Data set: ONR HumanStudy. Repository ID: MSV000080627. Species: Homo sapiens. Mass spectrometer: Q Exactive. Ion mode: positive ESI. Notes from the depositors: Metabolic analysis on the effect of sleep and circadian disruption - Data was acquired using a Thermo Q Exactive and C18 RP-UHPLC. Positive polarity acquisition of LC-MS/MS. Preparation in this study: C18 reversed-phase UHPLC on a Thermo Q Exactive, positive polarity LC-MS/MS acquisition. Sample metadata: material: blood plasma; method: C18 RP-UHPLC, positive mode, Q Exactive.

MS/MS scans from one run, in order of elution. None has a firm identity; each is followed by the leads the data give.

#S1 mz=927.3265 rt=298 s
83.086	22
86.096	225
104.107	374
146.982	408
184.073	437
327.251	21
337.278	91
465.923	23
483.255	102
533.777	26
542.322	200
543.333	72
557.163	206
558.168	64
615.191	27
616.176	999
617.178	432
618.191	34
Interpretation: Low-mass fragments fit 104.107 C5H14NO+, 86.096 C5H12N+. No formula scored well. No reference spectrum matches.

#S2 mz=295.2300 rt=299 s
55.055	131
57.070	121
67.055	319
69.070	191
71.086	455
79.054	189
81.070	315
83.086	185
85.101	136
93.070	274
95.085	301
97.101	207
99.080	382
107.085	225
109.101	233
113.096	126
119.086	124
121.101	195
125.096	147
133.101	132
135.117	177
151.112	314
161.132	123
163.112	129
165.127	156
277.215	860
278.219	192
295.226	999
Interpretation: Low-mass fragments fit 95.085 C7H11+, 93.070 C7H9+, 85.101 C6H13+, 83.086 C6H11+, 81.070 C6H9+, 79.054 C6H7+, 71.086 C5H11+, 69.070 C5H9+, 67.055 C5H7+, 57.070 C4H9+, 55.055 C4H7+. No formula scored well. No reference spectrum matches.

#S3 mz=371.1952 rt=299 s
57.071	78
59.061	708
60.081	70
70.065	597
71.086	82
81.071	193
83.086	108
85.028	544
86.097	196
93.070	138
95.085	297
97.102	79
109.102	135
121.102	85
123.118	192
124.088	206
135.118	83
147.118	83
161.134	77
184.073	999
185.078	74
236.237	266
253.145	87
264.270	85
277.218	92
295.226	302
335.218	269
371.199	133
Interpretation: Precursor loses HCl to 335.218. Low-mass fragments fit 121.102 C9H13+, 109.102 C8H13+, 97.102 C7H13+, 95.085 C7H11+, 93.070 C7H9+, 86.097 C5H12N+, 85.028 C4H5O2+, 83.086 C6H11+, 81.071 C6H9+, 71.086 C5H11+, 70.065 C4H8N+, 60.081 C3H10N+, 59.061 C2H7N2+, 57.071 C4H9+. Formula candidates: C21H27N2O4+ 0.30. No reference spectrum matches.

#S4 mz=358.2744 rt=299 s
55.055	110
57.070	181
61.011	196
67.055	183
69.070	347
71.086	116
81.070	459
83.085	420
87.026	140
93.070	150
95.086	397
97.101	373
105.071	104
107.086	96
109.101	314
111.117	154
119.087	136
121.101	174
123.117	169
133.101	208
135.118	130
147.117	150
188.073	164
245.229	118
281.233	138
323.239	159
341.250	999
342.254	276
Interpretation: Precursor loses H2O + NH3 to 323.239. Low-mass fragments fit 147.117 C11H15+, 133.101 C10H13+, 123.117 C9H15+, 121.101 C9H13+, 111.117 C8H15+, 109.101 C8H13+, 107.086 C8H11+, 97.101 C7H13+, 95.086 C7H11+, 93.070 C7H9+, 83.085 C6H11+, 81.070 C6H9+, 71.086 C5H11+, 69.070 C5H9+, 67.055 C5H7+, 57.070 C4H9+, 55.055 C4H7+. No formula scored well. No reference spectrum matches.

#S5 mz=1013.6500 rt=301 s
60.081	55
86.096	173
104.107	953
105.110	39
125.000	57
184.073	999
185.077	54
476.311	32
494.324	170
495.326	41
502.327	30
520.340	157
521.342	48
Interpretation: Probably LPC 16:0, C24H50NO7P, as [2M+Na]+. Another ion of the same compound would help confirm this.
Assigned peaks: 60.081 C3H10N+; 86.096 C5H12N+; 104.107 C5H14NO+

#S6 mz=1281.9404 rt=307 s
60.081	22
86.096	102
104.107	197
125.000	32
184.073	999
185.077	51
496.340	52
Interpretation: Low-mass fragments fit 104.107 C5H14NO+, 86.096 C5H12N+. No formula scored well. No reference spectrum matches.

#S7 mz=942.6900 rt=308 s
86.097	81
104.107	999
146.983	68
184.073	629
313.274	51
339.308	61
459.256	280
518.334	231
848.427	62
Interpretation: Low-mass fragments fit 104.107 C5H14NO+, 86.097 C5H12N+. No formula scored well. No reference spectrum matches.

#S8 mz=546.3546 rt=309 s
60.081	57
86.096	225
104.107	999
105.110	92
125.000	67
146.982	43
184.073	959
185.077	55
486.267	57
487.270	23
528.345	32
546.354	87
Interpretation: Probably LPC 20:3, C28H52NO7P, as [M+H]+.
Assigned peaks: 60.081 C3H10N+; 86.096 C5H12N+; 104.107 C5H14NO+; 125.000 C2H6O4P+; 184.073 C5H15NO4P+; 546.354 precursor

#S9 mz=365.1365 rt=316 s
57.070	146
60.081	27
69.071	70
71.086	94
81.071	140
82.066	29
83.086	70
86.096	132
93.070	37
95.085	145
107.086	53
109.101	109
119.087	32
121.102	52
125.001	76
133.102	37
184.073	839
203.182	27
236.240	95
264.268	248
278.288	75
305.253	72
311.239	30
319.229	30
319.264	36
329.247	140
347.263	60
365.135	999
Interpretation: Low-mass fragments fit 121.102 C9H13+, 109.101 C8H13+, 107.086 C8H11+, 95.085 C7H11+, 86.096 C5H12N+, 83.086 C6H11+, 81.071 C6H9+, 71.086 C5H11+, 69.071 C5H9+, 57.070 C4H9+. No formula scored well. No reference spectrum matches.

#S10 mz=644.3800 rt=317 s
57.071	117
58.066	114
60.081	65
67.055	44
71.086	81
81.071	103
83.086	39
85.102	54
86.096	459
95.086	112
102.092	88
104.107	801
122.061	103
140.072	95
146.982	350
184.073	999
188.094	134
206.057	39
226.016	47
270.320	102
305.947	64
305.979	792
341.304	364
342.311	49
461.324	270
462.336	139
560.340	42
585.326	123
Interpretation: Ion C29H59NO12P+, likely [M+H]+ of C29H58NO12P; structure open. A better scan would help confirm this.
Chance of each structure for C29H58NO12P [M+H]+: CCCCCCCCCCCCCCCCCC(=O)OCC(O)COP(=O)(O)OCCNCC1(O)OCC(O)C(O)C1O, p=0.15; CCCCCCCCCCCCCCCCCC(=O)OC(CO)COP(=O)(O)OCCNCC1(O)OCC(O)C(O)C1O, p=0.05; CCCCCCCCCCCCCCCCCC(=O)OCC(O)COP(=O)(O)OCCNC1OC(CO)C(O)C(O)C1O (in silico), p=0.04; something else, p=0.76
Assigned peaks: 57.071 C4H9+; 58.066 C3H8N+; 60.081 C3H10N+; 67.055 C5H7+; 71.086 C5H11+; 81.071 C6H9+; 85.102 C6H13+; 86.096 C5H12N+; 95.086 C7H11+; 102.092 C5H12NO+; 104.107 C5H14NO+; 184.073 C5H15NO4P+; 341.304 C21H41O3+; 461.324 C28H45O5+; 462.336 C24H49NO5P+

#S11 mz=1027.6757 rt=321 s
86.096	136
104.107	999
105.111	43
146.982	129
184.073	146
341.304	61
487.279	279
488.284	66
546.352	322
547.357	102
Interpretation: Low-mass fragments fit 104.107 C5H14NO+, 86.096 C5H12N+. No formula scored well. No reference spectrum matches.

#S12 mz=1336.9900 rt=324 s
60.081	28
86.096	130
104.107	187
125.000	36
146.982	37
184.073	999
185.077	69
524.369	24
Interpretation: Low-mass fragments fit 104.107 C5H14NO+, 86.096 C5H12N+. No formula scored well. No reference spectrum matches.

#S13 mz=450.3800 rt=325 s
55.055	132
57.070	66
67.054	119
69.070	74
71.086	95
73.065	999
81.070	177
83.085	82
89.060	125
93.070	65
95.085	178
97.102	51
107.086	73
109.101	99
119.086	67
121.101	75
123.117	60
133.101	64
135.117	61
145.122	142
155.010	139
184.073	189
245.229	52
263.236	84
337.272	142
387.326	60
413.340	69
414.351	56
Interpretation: Low-mass fragments fit 135.117 C10H15+, 133.101 C10H13+, 123.117 C9H15+, 121.101 C9H13+, 119.086 C9H11+, 109.101 C8H13+, 107.086 C8H11+, 97.102 C7H13+, 95.085 C7H11+, 93.070 C7H9+, 89.060 C4H9O2+, 83.085 C6H11+, 81.070 C6H9+, 73.065 C4H9O+, 71.086 C5H11+, 69.070 C5H9+, 67.054 C5H7+, 57.070 C4H9+, 55.055 C4H7+. Formula candidates: C24H52NO6+ 0.19. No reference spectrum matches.

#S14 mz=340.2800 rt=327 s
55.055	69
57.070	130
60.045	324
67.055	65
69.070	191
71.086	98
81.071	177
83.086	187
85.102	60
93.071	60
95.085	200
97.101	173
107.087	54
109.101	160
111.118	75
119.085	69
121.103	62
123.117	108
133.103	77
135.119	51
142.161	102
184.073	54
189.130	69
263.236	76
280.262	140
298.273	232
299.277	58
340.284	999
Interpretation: Low-mass fragments fit 123.117 C9H15+, 119.085 C9H11+, 109.101 C8H13+, 97.101 C7H13+, 95.085 C7H11+, 93.071 C7H9+, 85.102 C6H13+, 83.086 C6H11+, 81.071 C6H9+, 71.086 C5H11+, 69.070 C5H9+, 67.055 C5H7+, 60.045 C2H6NO+, 57.070 C4H9+, 55.055 C4H7+. No formula scored well. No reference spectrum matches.

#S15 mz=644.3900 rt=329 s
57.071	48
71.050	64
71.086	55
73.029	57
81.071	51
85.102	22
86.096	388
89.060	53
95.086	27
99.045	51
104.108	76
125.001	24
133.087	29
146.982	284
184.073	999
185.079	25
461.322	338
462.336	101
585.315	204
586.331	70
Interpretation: Best ion formula, uncertain: C31H60NNaO9P+.
Assigned peaks: 57.071 C4H9+; 71.050 C4H7O+; 71.086 C5H11+; 73.029 C3H5O2+; 81.071 C6H9+; 86.096 C5H12N+; 99.045 C5H7O2+; 146.982 C2H5NaO4P+; 461.322 C26H46NaO5+; 585.315 C28H51NaO9P+ (C3H9N lost)

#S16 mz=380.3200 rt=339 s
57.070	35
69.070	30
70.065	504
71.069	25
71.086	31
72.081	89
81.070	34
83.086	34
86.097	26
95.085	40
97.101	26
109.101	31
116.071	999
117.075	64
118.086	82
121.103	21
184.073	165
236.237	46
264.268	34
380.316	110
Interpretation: Low-mass fragments fit 118.086 C5H12NO2+, 116.071 C5H10NO2+, 72.081 C4H10N+, 70.065 C4H8N+. No formula scored well. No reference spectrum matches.

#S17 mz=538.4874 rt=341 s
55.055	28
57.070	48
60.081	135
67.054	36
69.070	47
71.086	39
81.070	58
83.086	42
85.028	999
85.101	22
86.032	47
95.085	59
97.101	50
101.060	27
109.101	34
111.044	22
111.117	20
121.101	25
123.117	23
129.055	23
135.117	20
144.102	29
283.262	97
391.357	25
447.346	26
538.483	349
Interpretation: Low-mass fragments fit 95.085 C7H11+, 85.028 C4H5O2+, 81.070 C6H9+, 60.081 C3H10N+. No formula scored well. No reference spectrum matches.

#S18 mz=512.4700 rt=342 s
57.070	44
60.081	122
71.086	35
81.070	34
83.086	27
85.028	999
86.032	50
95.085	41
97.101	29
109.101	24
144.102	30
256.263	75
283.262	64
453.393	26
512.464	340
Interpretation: Best ion formula, uncertain: C31H62NO4+. A better scan would help confirm this.
Assigned peaks: 57.070 C4H9+; 60.081 C3H10N+; 85.028 C4H5O2+; 95.085 C7H11+; 256.263 C16H34NO+; 283.262 C18H35O2+; 512.464 precursor

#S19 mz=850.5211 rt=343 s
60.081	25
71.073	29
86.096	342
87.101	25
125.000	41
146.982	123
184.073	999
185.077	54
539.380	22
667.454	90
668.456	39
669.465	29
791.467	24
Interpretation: Best ion formula, uncertain: C44H78NNaO11P+.
Assigned peaks: 86.096 C5H12N+; 146.982 C2H5NaO4P+
